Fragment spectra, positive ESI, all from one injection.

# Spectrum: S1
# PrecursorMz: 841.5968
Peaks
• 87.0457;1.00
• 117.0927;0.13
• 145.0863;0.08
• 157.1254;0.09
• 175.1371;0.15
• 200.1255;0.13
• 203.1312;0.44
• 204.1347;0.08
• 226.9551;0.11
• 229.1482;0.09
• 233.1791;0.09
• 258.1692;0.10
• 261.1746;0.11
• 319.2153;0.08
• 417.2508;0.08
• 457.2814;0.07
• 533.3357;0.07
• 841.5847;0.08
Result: Low-mass fragments fit 117.0927 C6H13O2+, 87.0457 C4H7O2+. No formula scored well. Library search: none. RT = 10.5 min

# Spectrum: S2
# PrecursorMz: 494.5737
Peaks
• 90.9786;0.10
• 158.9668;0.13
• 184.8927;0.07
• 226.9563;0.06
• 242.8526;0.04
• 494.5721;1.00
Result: Likely inorganic or metal-containing ion. Confidence 0.80. RT = 10.9 min

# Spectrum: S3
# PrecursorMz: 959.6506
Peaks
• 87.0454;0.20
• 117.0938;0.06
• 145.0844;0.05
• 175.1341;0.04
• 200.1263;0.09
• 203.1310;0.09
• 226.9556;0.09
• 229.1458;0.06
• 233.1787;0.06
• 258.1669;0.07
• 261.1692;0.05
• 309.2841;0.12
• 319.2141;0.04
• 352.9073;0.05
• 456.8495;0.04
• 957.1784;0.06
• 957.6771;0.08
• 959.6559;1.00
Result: Low-mass fragments fit 87.0454 C4H7O2+. No formula scored well. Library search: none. RT = 11.3 min

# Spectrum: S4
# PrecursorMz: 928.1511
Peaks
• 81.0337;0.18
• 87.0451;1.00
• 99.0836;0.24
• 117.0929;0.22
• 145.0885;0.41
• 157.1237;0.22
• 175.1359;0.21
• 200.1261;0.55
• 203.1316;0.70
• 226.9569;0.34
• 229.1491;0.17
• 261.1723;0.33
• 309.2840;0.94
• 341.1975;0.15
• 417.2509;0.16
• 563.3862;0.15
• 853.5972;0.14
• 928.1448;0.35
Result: Low-mass fragments fit 157.1237 C9H17O2+, 87.0451 C4H7O2+. No formula scored well. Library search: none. RT = 11.0 min

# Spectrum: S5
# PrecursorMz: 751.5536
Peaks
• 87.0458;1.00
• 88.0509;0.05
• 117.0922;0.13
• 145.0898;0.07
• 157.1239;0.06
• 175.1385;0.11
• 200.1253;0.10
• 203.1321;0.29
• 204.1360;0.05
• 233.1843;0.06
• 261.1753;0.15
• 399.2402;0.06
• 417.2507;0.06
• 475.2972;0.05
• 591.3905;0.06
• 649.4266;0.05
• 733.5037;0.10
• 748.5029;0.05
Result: Low-mass fragments fit 157.1239 C9H17O2+, 117.0922 C6H13O2+. No formula scored well. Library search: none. RT = 10.0 min

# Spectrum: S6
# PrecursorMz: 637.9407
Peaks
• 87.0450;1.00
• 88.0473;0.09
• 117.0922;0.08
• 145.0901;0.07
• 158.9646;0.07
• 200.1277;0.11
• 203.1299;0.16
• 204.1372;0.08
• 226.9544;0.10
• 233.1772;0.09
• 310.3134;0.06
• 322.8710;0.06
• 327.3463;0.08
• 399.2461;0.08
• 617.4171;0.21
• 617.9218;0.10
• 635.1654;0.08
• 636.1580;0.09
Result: Low-mass fragments fit 117.0922 C6H13O2+, 87.0450 C4H7O2+. No formula scored well. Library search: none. RT = 9.3 min

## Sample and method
Sample origin: Mus musculus
Mass spectrometer: maXis
Study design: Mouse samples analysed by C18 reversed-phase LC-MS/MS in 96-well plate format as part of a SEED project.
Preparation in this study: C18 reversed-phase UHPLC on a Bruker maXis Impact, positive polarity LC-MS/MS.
Run details: method: C18 reversed-phase UHPLC, positive mode, maXis Impact
Project: SEED - select analysis files
Keywords: SEED
Repository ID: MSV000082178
